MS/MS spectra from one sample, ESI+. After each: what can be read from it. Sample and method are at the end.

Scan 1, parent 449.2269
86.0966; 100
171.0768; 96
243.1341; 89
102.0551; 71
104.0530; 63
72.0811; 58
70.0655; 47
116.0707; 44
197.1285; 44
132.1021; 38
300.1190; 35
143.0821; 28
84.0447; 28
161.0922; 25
Fragments with one fitting formula: 171.0768 C7H11N2O3+, 161.0922 C6H13N2O3+, 143.0821 C6H11N2O2+, 132.1021 C6H14NO2+, 116.0707 C5H10NO2+, 102.0551 C4H8NO2+, 86.0966 C5H12N+, 84.0447 C4H6NO+, 72.0811 C4H10N+, 70.0655 C4H8N+. Eluted at 65 s.

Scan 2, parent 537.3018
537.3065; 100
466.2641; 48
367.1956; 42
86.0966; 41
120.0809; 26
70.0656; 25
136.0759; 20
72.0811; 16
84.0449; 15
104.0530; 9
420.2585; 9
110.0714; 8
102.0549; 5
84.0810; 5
Fragments with one fitting formula: 136.0759 C8H10NO+, 120.0809 C8H10N+, 110.0714 C5H8N3+, 102.0549 C4H8NO2+, 86.0966 C5H12N+, 84.0810 C5H10N+, 84.0449 C4H6NO+, 72.0811 C4H10N+, 70.0656 C4H8N+. Candidate ion formulas, none certain: C24H45N2O11+ (89% of fragment height). Eluted at 67 s.

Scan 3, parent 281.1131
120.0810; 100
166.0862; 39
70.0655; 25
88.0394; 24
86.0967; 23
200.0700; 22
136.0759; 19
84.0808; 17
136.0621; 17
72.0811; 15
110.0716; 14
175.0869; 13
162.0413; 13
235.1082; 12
Likely Asp-Phe, NC(CC(=O)O)C(=O)NC(Cc1ccccc1)C(=O)O or a close isomer (C13H16N2O5, [M+H]+). Confidence 0.82. Eluted at 68 s.
Assigned peaks: 70.0655 = C4H8N+ | 72.0811 = C4H10N+ | 84.0808 = C5H10N+ (loss of C8H7NO5) | 86.0967 = C5H12N+ (loss of C8H5NO5) | 88.0394 = C3H6NO2+ (loss of C10H11NO3) | 120.0810 = C8H10N+ (loss of C5H7NO5) | 136.0759 = C8H10NO+ (loss of C5H7NO4) | 166.0862 = C9H12NO2+ (loss of C4H5NO3) | 175.0869 = C10H11N2O+ (loss of C3H6O4) | 200.0700 = C12H10NO2+ (loss of CH7NO3) | 235.1082 = C12H15N2O3+ (loss of CH2O2)
Chance of each structure for C13H16N2O5 [M+H]+: Asp-Phe, NC(CC(=O)O)C(=O)NC(Cc1ccccc1)C(=O)O 82% | something else 18%

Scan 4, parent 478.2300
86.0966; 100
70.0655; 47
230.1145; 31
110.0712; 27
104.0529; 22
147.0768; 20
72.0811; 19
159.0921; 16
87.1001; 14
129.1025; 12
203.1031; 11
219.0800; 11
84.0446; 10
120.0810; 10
Fragments with one fitting formula: 159.0921 C10H11N2+, 147.0768 C5H11N2O3+, 129.1025 C6H13N2O+, 120.0810 C8H10N+, 110.0712 C5H8N3+, 86.0966 C5H12N+, 84.0446 C4H6NO+, 72.0811 C4H10N+, 70.0655 C4H8N+. Candidate ion formulas, none certain: C22H32N5O7+ (89% of fragment height). Eluted at 69 s.

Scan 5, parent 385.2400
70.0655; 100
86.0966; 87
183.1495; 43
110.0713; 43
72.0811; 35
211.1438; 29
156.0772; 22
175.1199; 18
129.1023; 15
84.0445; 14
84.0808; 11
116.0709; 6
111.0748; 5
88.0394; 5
Fragments with one fitting formula: 156.0772 C6H10N3O2+, 129.1023 C6H13N2O+, 116.0709 C5H10NO2+, 110.0713 C5H8N3+, 86.0966 C5H12N+, 84.0808 C5H10N+, 84.0445 C4H6NO+, 72.0811 C4H10N+, 70.0655 C4H8N+. Eluted at 71 s.

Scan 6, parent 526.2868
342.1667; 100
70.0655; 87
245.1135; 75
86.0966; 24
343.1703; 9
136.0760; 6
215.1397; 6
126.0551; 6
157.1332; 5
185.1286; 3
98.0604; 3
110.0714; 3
[M+H]+ of C24H39N5O8; a weak lead is CCC(C)C(N)C(=O)NC(C)C(=O)N1CCCC1C(=O)N1CCCC1C(=O)NC(CCC(=O)O)C(=O)O or something close to it. Confidence 0.51. Eluted at 71 s.
Assigned peaks: 70.0655 = C4H8N+ | 86.0966 = C5H12N+ | 126.0551 = C6H8NO2+ | 136.0760 = C8H10NO+ | 157.1332 = C8H17N2O+ | 215.1397 = C10H19N2O3+ | 245.1135 = C10H17N2O5+ | 342.1667 = C15H24N3O6+ (loss of C9H16N2O2)
Chance of each structure for C24H39N5O8 [M+H]+: CCC(C)C(N)C(=O)NC(C)C(=O)N1CCCC1C(=O)N1CCCC1C(=O)NC(CCC(=O)O)C(=O)O 21% | CC(C)CC(N)C(=O)NC(C)C(=O)N1CCCC1C(=O)N1CCCC1C(=O)NC(CCC(=O)O)C(=O)O (in silico) 3% | something else 76%

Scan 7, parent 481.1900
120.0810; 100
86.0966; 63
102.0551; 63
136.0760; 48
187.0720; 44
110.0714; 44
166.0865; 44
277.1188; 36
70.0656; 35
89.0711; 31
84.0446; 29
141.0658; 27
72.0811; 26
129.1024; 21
Fragments with one fitting formula: 141.0658 C6H9N2O2+, 136.0760 C8H10NO+, 129.1024 C6H13N2O+, 120.0810 C8H10N+, 110.0714 C5H8N3+, 102.0551 C4H8NO2+, 89.0711 C3H9N2O+, 86.0966 C5H12N+, 84.0446 C4H6NO+, 72.0811 C4H10N+, 70.0656 C4H8N+. Eluted at 72 s.

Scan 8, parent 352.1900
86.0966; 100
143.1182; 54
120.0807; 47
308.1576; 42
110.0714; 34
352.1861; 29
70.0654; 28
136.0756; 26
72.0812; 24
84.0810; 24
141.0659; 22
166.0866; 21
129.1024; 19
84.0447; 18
Ion formula probably C14H30N3O5S+. This ion alone may not settle the call. Confidence 0.83. Eluted at 74 s.
Assigned peaks: 70.0654 = C4H8N+ | 72.0812 = C4H10N+ | 84.0447 = C4H6NO+ | 84.0810 = C5H10N+ | 86.0966 = C5H12N+ | 110.0714 = C5H8N3+ | 120.0807 = C8H10N+ | 129.1024 = C6H13N2O+ | 136.0756 = C8H10NO+ | 141.0659 = C6H9N2O2+ | 143.1182 = C7H15N2O+ | 166.0866 = C9H12NO2+ (loss of C5H18N2O3S)

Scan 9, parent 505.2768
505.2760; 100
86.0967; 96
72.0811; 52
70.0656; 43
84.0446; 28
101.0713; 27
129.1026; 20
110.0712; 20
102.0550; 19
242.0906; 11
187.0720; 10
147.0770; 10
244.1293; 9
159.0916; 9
Fragments with one fitting formula: 159.0916 C10H11N2+, 147.0770 C5H11N2O3+, 129.1026 C6H13N2O+, 110.0712 C5H8N3+, 102.0550 C4H8NO2+, 101.0713 C4H9N2O+, 86.0967 C5H12N+, 84.0446 C4H6NO+, 72.0811 C4H10N+, 70.0656 C4H8N+. Candidate ion formulas, none certain: C24H45N2O5S2+ (91% of fragment height). Eluted at 79 s.

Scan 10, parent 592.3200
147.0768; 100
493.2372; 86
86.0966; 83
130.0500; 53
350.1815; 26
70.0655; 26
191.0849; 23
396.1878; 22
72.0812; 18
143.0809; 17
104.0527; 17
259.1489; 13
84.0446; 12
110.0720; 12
Fragments with one fitting formula: 147.0768 C5H11N2O3+, 130.0500 C5H8NO3+, 86.0966 C5H12N+, 84.0446 C4H6NO+, 72.0812 C4H10N+, 70.0655 C4H8N+. Eluted at 89 s.

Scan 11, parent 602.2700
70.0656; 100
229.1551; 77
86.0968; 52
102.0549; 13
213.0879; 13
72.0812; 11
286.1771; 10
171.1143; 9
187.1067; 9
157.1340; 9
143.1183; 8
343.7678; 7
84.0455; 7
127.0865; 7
Fragments with one fitting formula: 157.1340 C8H17N2O+, 143.1183 C7H15N2O+, 127.0865 C6H11N2O+, 102.0549 C4H8NO2+, 86.0968 C5H12N+, 72.0812 C4H10N+, 70.0656 C4H8N+. Eluted at 105 s.

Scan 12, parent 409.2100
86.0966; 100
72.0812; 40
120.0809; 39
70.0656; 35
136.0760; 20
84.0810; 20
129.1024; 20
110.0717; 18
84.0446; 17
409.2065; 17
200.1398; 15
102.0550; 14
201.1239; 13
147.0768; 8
[M+H]+ of C19H28N4O6; a weak lead is Asn-Ile-Tyr, CCC(C)C(NC(=O)C(N)CC(N)=O)C(=O)NC(Cc1ccc(O)cc1)C(=O)O or something close to it. Confidence 0.52. Eluted at 109 s.
Assigned peaks: 70.0656 = C4H8N+ | 72.0812 = C4H10N+ | 84.0446 = C4H6NO+ | 84.0810 = C5H10N+ | 86.0966 = C5H12N+ | 102.0550 = C4H8NO2+ | 110.0717 = C5H8N3+ | 120.0809 = C8H10N+ | 129.1024 = C6H13N2O+ | 136.0760 = C8H10NO+ | 147.0768 = C5H11N2O3+ | 200.1398 = C9H18N3O2+ | 201.1239 = C9H17N2O3+ | 409.2065 = C19H29N4O6+ (precursor)
Chance of each structure for C19H28N4O6 [M+H]+: Asn-Ile-Tyr, CCC(C)C(NC(=O)C(N)CC(N)=O)C(=O)NC(Cc1ccc(O)cc1)C(=O)O 17% | Asn-Leu-Tyr, CC(C)CC(NC(=O)C(N)CC(N)=O)C(=O)NC(Cc1ccc(O)cc1)C(=O)O 4% | Ile-Asn-Tyr, CCC(C)C(N)C(=O)NC(CC(N)=O)C(=O)NC(Cc1ccc(O)cc1)C(=O)O 4% | something else 75%

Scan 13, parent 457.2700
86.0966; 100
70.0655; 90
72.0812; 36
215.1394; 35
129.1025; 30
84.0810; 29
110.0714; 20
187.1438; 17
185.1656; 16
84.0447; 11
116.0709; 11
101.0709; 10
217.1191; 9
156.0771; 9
Candidate ion formulas, none certain: C26H37N2O5+ (91% of fragment height). If C26H37N2O5+: fragments: 217.1191 C9H17N2O4+, 215.1394 C10H19N2O3+, 187.1438 C9H19N2O2+, 185.1656 C10H21N2O+, 129.1025 C6H13N2O+, 116.0709 C5H10NO2+, 101.0709 C4H9N2O+, 86.0966 C5H12N+, 84.0810 C5H10N+, 84.0447 C4H6NO+, 72.0812 C4H10N+, 70.0655 C4H8N+. Eluted at 118 s.

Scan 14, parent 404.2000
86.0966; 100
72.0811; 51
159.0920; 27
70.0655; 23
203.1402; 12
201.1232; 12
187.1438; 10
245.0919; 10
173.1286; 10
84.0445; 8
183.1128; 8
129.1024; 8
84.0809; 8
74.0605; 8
Ion formula probably C20H27N4O5+. What was isolated is the M+1 isotope of that ion. Confidence 0.70. Eluted at 118 s.

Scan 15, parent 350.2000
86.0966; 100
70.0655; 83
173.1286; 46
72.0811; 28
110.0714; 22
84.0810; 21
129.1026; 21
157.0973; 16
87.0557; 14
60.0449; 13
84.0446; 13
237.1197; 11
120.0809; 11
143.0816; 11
Fragments with one fitting formula: 143.0816 C6H11N2O2+, 129.1026 C6H13N2O+, 120.0809 C8H10N+, 110.0714 C5H8N3+, 87.0557 C3H7N2O+, 86.0966 C5H12N+, 84.0810 C5H10N+, 84.0446 C4H6NO+, 72.0811 C4H10N+, 70.0655 C4H8N+, 60.0449 C2H6NO+. Eluted at 124 s.

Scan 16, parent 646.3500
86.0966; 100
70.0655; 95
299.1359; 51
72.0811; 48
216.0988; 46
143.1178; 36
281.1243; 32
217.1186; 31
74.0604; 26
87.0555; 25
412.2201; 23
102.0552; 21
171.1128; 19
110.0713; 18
Fragments with one fitting formula: 171.1128 C8H15N2O2+, 143.1178 C7H15N2O+, 110.0713 C5H8N3+, 102.0552 C4H8NO2+, 87.0555 C3H7N2O+, 86.0966 C5H12N+, 74.0604 C3H8NO+, 72.0811 C4H10N+, 70.0655 C4H8N+. Eluted at 127 s.

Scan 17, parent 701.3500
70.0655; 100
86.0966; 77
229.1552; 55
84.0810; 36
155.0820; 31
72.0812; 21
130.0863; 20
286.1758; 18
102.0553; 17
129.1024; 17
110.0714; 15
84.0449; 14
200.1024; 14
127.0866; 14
Fragments with one fitting formula: 155.0820 C7H11N2O2+, 130.0863 C6H12NO2+, 129.1024 C6H13N2O+, 127.0866 C6H11N2O+, 110.0714 C5H8N3+, 102.0553 C4H8NO2+, 86.0966 C5H12N+, 84.0810 C5H10N+, 84.0449 C4H6NO+, 72.0812 C4H10N+, 70.0655 C4H8N+. Eluted at 130 s.

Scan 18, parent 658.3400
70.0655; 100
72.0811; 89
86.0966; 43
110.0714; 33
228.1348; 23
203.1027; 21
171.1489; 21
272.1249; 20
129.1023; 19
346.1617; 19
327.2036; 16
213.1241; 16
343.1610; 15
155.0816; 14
Ion formula probably C28H48N7O11+. This ion alone may not settle the call. Confidence 0.58. Eluted at 131 s.
Assigned peaks: 70.0655 = C4H8N+ | 72.0811 = C4H10N+ | 86.0966 = C5H12N+ | 110.0714 = C5H8N3+ | 129.1023 = C6H13N2O+ | 155.0816 = C7H11N2O2+ | 171.1489 = C9H19N2O+ | 203.1027 = C8H15N2O4+ | 213.1241 = C10H17N2O3+ | 228.1348 = C10H18N3O3+ | 327.2036 = C15H27N4O4+

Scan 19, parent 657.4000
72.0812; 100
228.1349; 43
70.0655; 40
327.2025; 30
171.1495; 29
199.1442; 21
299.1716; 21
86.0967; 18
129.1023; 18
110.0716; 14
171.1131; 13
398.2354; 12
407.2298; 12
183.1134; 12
Fragments with one fitting formula: 171.1495 C9H19N2O+, 171.1131 C8H15N2O2+, 129.1023 C6H13N2O+, 110.0716 C5H8N3+, 86.0967 C5H12N+, 72.0812 C4H10N+, 70.0655 C4H8N+. Eluted at 133 s.

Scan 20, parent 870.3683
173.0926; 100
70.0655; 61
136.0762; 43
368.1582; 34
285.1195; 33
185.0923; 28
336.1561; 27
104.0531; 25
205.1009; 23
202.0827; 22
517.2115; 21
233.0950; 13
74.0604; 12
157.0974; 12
Fragments with one fitting formula: 173.0926 C7H13N2O3+, 157.0974 C7H13N2O2+, 136.0762 C8H10NO+, 74.0604 C3H8NO+, 70.0655 C4H8N+. Eluted at 134 s.

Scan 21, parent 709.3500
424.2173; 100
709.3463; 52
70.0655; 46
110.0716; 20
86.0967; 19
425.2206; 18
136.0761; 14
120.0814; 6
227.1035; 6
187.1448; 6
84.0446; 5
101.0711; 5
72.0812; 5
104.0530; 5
Fragments with one fitting formula: 136.0761 C8H10NO+, 120.0814 C8H10N+, 110.0716 C5H8N3+, 101.0711 C4H9N2O+, 86.0967 C5H12N+, 84.0446 C4H6NO+, 72.0812 C4H10N+, 70.0655 C4H8N+. Eluted at 134 s.

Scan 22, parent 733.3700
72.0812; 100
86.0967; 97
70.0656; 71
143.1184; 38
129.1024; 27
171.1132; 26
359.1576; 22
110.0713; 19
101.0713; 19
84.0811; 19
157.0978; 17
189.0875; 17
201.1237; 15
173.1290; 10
Fragments with one fitting formula: 173.1290 C8H17N2O2+, 171.1132 C8H15N2O2+, 157.0978 C7H13N2O2+, 143.1184 C7H15N2O+, 129.1024 C6H13N2O+, 110.0713 C5H8N3+, 101.0713 C4H9N2O+, 86.0967 C5H12N+, 84.0811 C5H10N+, 72.0812 C4H10N+, 70.0656 C4H8N+. Candidate ion formulas, none certain: C41H53N2O10+ (95% of fragment height). Eluted at 140 s.

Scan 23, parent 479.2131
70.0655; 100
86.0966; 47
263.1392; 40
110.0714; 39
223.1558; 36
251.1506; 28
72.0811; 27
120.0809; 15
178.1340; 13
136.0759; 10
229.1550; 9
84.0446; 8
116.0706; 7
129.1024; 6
Ion formula probably C22H31N4O8+. This ion alone may not settle the call. Confidence 0.82. Eluted at 145 s.
Assigned peaks: 70.0655 = C4H8N+ | 72.0811 = C4H10N+ | 84.0446 = C4H6NO+ | 86.0966 = C5H12N+ | 110.0714 = C5H8N3+ | 116.0706 = C5H10NO2+ | 120.0809 = C8H10N+ | 129.1024 = C6H13N2O+ | 136.0759 = C8H10NO+ | 178.1340 = C10H16N3+ | 223.1558 = C11H19N4O+ | 229.1550 = C11H21N2O3+ | 251.1506 = C12H19N4O2+ | 263.1392 = C14H19N2O3+

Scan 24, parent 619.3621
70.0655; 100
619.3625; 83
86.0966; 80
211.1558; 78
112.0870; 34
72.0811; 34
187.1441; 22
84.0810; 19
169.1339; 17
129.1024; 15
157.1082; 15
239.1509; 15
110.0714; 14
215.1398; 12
Fragments with one fitting formula: 169.1339 C9H17N2O+, 157.1082 C6H13N4O+, 129.1024 C6H13N2O+, 112.0870 C5H10N3+, 110.0714 C5H8N3+, 86.0966 C5H12N+, 84.0810 C5H10N+, 72.0811 C4H10N+, 70.0655 C4H8N+. Candidate ion formulas, none certain: C37H48N4NaO3+ (100% of fragment height). Eluted at 146 s.

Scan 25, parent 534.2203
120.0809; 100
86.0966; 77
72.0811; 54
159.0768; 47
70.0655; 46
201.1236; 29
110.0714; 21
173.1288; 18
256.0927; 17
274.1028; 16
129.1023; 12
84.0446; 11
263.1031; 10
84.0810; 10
Fragments with one fitting formula: 173.1288 C8H17N2O2+, 159.0768 C6H11N2O3+, 129.1023 C6H13N2O+, 120.0809 C8H10N+, 110.0714 C5H8N3+, 86.0966 C5H12N+, 84.0810 C5H10N+, 84.0446 C4H6NO+, 72.0811 C4H10N+, 70.0655 C4H8N+. Candidate ion formulas, none certain: C24H32N5O9+ (97% of fragment height). Eluted at 150 s.

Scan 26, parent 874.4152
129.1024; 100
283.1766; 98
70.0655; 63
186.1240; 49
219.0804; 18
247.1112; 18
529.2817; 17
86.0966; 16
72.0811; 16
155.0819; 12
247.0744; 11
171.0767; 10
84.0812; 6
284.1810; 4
Fragments with one fitting formula: 171.0767 C7H11N2O3+, 155.0819 C7H11N2O2+, 129.1024 C6H13N2O+, 86.0966 C5H12N+, 84.0812 C5H10N+, 72.0811 C4H10N+, 70.0655 C4H8N+. Eluted at 152 s.

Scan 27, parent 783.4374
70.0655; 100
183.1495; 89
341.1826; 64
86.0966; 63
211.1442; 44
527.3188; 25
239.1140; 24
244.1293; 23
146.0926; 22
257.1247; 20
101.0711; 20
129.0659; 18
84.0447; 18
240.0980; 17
Likely formula C34H58N10O11 ([M+H]+, ion C34H59N10O11+). Likely class: Polypeptides. Confidence 0.87. Eluted at 155 s.
Assigned peaks: 70.0655 = C4H8N+ | 84.0447 = C4H6NO+ | 86.0966 = C5H12N+ | 101.0711 = C4H9N2O+ | 129.0659 = C5H9N2O2+ | 146.0926 = C5H12N3O2+ | 183.1495 = C10H19N2O+ | 211.1442 = C11H19N2O2+ | 239.1140 = C10H15N4O3+ | 240.0980 = C10H14N3O4+ | 244.1293 = C10H18N3O4+ | 257.1247 = C10H17N4O4+

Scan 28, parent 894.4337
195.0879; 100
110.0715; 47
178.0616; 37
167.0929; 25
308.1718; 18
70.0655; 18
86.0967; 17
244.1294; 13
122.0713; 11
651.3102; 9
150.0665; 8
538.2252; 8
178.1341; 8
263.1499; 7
Ion formula probably C38H60N11O14+. Confidence 0.69. Eluted at 157 s.
Assigned peaks: 70.0655 = C4H8N+ | 86.0967 = C5H12N+ | 110.0715 = C5H8N3+ | 122.0713 = C6H8N3+ | 150.0665 = C7H8N3O+ | 167.0929 = C7H11N4O+ | 178.0616 = C8H8N3O2+ | 178.1341 = C10H16N3+ | 195.0879 = C8H11N4O2+ | 244.1294 = C10H18N3O4+

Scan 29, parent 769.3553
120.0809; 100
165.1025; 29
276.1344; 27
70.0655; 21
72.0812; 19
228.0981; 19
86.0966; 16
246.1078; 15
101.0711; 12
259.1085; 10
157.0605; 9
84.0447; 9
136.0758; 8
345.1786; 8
Fragments with one fitting formula: 165.1025 C9H13N2O+, 157.0605 C6H9N2O3+, 136.0758 C8H10NO+, 120.0809 C8H10N+, 101.0711 C4H9N2O+, 86.0966 C5H12N+, 84.0447 C4H6NO+, 72.0812 C4H10N+, 70.0655 C4H8N+. Eluted at 158 s.

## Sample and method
Species: Mus musculus
MS platform: Q Exactive
Study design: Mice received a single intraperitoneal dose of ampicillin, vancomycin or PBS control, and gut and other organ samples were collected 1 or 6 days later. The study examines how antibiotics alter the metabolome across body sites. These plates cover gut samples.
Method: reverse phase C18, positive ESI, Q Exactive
Extract: methanol-water (1:1)
Dataset: ABX 3D Mouse Plates 1-16
